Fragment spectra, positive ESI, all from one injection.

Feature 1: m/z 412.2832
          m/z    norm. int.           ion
     143.0852            10     C11H11+
     170.1171            18   C9H16NO2+
     182.1171            73  C10H16NO2+
     196.0962            11  C10H14NO3+
     213.1632            14     C16H21+
     214.1068           100
     225.1633            10     C17H21+
     231.1737             9    C16H23O+
     394.2728            23 C26H36NO2+ (loss of H2O)
     412.2833            48   precursor
ID: Ion formula C26H38NO3+; adduct and structure open. Retention 8.6 min.

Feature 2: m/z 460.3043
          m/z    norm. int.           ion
     105.0696            26       C8H9+
     161.1320           100     C12H17+
     168.1014            72   C9H14NO2+
     180.1014            22  C10H14NO2+
     194.0806            23  C10H12NO3+
     194.1171            30  C11H16NO2+
     212.0912            20  C10H14NO4+
     261.1842            33   C17H25O2+
     410.2675            20 C26H36NO3+ (loss of CH6O2)
     428.2781            63 C26H38NO4+ (loss of CH4O)
ID: Likely formula C27H41NO5 ([M+H]+, ion C27H42NO5+). Retention 8.6 min.

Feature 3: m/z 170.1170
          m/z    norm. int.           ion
      72.0442            12 C3H6NO+ (loss of C6H10O)
      83.0853             5 C6H11+ (loss of C3H5NO2)
      89.0706            21
      92.0492             4 C6H6N+ (loss of C3H10O2)
      97.0646             5 C6H9O+ (loss of C3H7NO)
     100.1118             5 C6H14N+ (loss of C3H2O2)
     111.0438             4 C6H7O2+ (loss of C3H9N)
     130.0496             4
     142.1223            20 C8H16NO+ (loss of CO)
     170.1169           100   precursor
ID: Likely formula C9H15NO2 ([M+H]+, ion C9H16NO2+). Retention 8.7 min.

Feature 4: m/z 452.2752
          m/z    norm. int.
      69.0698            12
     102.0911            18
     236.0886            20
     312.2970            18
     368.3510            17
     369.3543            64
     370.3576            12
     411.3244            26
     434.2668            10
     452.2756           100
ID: Ion formula C26H39NNaO4+; adduct and structure open. Another ion of the same compound would help confirm this. Retention 8.7 min.

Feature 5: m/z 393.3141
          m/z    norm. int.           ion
      69.0698            43       C5H9+
      83.0853            15      C6H11+
     143.0851            17     C11H11+
     170.1170            12
     182.1170           100
     213.1632            31     C16H21+
     225.1630            22     C17H21+
     249.1631            12     C19H21+
     375.3032            17 C28H39+ (loss of H2O)
     393.3113            36   precursor
ID: Ion formula C28H41O+; adduct and structure open. This scan alone may not settle the call. Retention 8.7 min.

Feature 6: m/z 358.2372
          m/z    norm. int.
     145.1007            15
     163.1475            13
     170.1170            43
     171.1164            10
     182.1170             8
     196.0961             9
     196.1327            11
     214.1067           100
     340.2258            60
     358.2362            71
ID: Mass differences fit H2O to 340.2258. Fragments with one fitting formula: 171.1164 C13H15+, 170.1170 C9H16NO2+, 163.1475 C12H19+, 145.1007 C11H13+. Retention 8.7 min.

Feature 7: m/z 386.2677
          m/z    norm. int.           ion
     170.1170            48   C9H16NO2+
     173.1319            29     C13H17+
     175.1475            10     C13H19+
     191.1788            17     C14H23+
     196.0960             9  C10H14NO3+
     196.1326            25  C11H18NO2+
     214.1067           100
     368.2570            59 C24H34NO2+ (loss of H2O)
     369.2602             9
     386.2674            92   precursor
ID: Likely formula C24H35NO3 ([M+H]+, ion C24H36NO3+). Retention 8.7 min.

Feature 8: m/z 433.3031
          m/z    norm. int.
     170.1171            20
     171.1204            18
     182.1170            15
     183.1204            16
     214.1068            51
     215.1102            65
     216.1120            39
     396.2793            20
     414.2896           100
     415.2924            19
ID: Fragments with one fitting formula: 170.1171 C9H16NO2+. Retention 8.8 min.

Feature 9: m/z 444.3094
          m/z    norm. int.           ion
      57.0700            22       C4H9+
      98.0961            18     C6H12N+
     105.0696            18       C8H9+
     161.1320            38     C12H17+
     170.1171            33   C9H16NO2+
     182.1171            25  C10H16NO2+
     214.1068           100  C10H16NO4+
     358.2365            17 C22H32NO3+ (loss of C5H10O)
     360.2156            14 C21H30NO4+ (loss of C6H12)
     426.3032            46
ID: Likely formula C27H41NO4 ([M+H]+, ion C27H42NO4+). Retention 8.8 min.
Ranked candidates for C27H41NO4 [M+H]+: CCC(C)C1C(=O)C(=C(O)C2C3C(C)CC(C)CC3C=C(C)C2C2(C)OC2C)C(=O)N1C (in silico) (10%) | something else (90%)

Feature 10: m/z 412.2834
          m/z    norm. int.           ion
      69.0698            20       C5H9+
     143.0851             9     C11H11+
     170.1170            17   C9H16NO2+
     182.1170            70  C10H16NO2+
     196.0962            12  C10H14NO3+
     213.1631            14     C16H21+
     214.1067           100
     225.1632            10     C17H21+
     394.2725            24 C26H36NO2+ (loss of H2O)
     412.2822            49   precursor
ID: Ion formula C26H38NO3+; adduct and structure open. Retention 8.8 min.

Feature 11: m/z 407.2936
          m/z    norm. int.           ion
      69.0698            84       C5H9+
      81.0697            21       C6H9+
      83.0853            68      C6H11+
      95.0853            25      C7H11+
     107.0853            20      C8H11+
     154.0494            65
     173.0956            31    C12H13O+
     210.1120            50
     389.2837            17 C28H37O+ (loss of H2O)
     407.2929           100   precursor
ID: Likely formula C28H38O2 ([M+H]+, ion C28H39O2+). This scan alone may not settle the call. Retention 8.8 min.

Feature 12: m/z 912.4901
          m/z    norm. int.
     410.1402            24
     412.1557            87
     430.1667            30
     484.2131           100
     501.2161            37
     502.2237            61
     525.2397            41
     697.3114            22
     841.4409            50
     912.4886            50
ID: No annotation. Retention 8.9 min.

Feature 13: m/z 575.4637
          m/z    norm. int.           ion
      67.0542            77       C5H7+
      69.0698            35       C5H9+
      81.0697           100       C6H9+
      83.0853            30      C6H11+
      93.0696            42       C7H9+
      95.0853            93      C7H11+
     109.1009            62      C8H13+
     121.1008            41
     277.2153            54   C18H29O2+
     295.2257            34   C18H31O3+
ID: Tentative composition C36H63O5+. Retention 8.9 min.

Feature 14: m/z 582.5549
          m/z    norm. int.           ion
     127.1113             5     C8H15O+
     170.1534            10   C10H20NO+
     184.1690            98   C11H22NO+
     185.1724             5
     200.1639             7  C11H22NO2+
     382.3664             5  C24H48NO2+
     582.5546           100   precursor
ID: Tentative composition C35H72N3O3+. This scan alone may not settle the call. Retention 8.9 min.

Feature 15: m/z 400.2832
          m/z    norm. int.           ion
     156.1015            53   C8H14NO2+
     168.1015            20   C9H14NO2+
     170.1171            20   C9H16NO2+
     182.1171            23  C10H16NO2+
     187.1476            22     C14H19+
     200.0912            95
     201.1633            30     C15H21+
     214.1068            44
     382.2740            75 C25H36NO2+ (loss of H2O)
     400.2843           100   precursor
ID: Likely formula C25H37NO3 ([M+H]+, ion C25H38NO3+). Retention 8.9 min.
Ranked candidates for C25H37NO3 [M+H]+: CC=C(C)C1C(C)=CC2CCCC(C)C2C1C(=O)C1=C(O)C(C(C)C)N(C)C1=O (42%) | CC=C(C)C1C(C)=CC2CCCC(C)C2C1C(O)=C1C(=O)NC(C(C)CC)C1=O (in silico) (4%) | something else (54%)

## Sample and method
Sample origin: Alternaria
MS platform: Q Exactive
Study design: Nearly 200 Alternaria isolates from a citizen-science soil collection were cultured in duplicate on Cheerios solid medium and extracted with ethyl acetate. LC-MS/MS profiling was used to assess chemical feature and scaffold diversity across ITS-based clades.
Extract: ethyl acetate
Material: fungal culture extract
Method: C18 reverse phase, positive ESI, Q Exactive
Time: 3 weeks
Title: Chemical and Genetic Fungal Diversity
Keywords: LCMS, ALTERNARIA
Accession: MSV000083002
